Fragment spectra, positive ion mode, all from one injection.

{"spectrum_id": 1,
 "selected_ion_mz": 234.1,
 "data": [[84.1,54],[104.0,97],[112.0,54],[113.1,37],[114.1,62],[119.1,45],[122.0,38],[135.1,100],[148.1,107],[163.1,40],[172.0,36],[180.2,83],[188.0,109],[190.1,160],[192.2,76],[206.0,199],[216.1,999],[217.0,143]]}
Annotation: Tentative composition C8H12NO7+. This ion alone may not settle the call. Retention time: 8.4 min. Collision energy 35.

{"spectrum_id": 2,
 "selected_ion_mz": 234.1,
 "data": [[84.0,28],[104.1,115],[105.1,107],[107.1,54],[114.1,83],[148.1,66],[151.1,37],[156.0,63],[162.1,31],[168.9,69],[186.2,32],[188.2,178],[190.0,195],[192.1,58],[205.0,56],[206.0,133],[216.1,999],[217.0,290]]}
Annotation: Tentative composition C8H12NO7+. This ion alone may not settle the call. Retention time: 8.4 min. Collision energy 35.

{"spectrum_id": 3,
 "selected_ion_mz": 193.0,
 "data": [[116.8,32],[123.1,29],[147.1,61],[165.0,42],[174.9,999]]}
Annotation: Reads as inorganic or metal-containing ion. Retention time: 8.6 min. Collision energy 35.

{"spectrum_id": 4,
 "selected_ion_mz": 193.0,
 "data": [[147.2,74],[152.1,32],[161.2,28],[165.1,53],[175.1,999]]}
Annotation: Reads as inorganic or metal-containing ion. This scan alone may not settle the call. Retention time: 9.0 min. Collision energy 35.

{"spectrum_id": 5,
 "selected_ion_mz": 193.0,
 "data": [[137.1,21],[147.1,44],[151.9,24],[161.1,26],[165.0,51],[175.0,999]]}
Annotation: Reads as inorganic or metal-containing ion. This scan alone may not settle the call. Retention time: 9.0 min. Collision energy 35.

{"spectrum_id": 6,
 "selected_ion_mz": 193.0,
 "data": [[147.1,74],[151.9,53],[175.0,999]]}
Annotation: Reads as inorganic or metal-containing ion. This scan alone may not settle the call. Retention time: 9.1 min. Collision energy 35.

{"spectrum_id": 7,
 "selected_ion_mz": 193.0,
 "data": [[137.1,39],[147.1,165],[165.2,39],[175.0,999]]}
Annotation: Reads as inorganic or metal-containing ion. This scan alone may not settle the call. Retention time: 9.1 min. Collision energy 35.

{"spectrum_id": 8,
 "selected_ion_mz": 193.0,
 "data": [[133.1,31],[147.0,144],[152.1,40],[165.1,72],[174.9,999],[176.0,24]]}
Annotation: Reads as inorganic or metal-containing ion. This scan alone may not settle the call. Retention time: 9.1 min. Collision energy 35.

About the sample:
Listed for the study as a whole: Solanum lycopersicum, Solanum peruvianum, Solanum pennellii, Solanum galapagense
Instrument: LTQ-FT (Thermo Fisher Scientific)
Sample metadata: organism: Solanum pimpinellifolium; cultivar: LA1589; tissue: fruit
Title: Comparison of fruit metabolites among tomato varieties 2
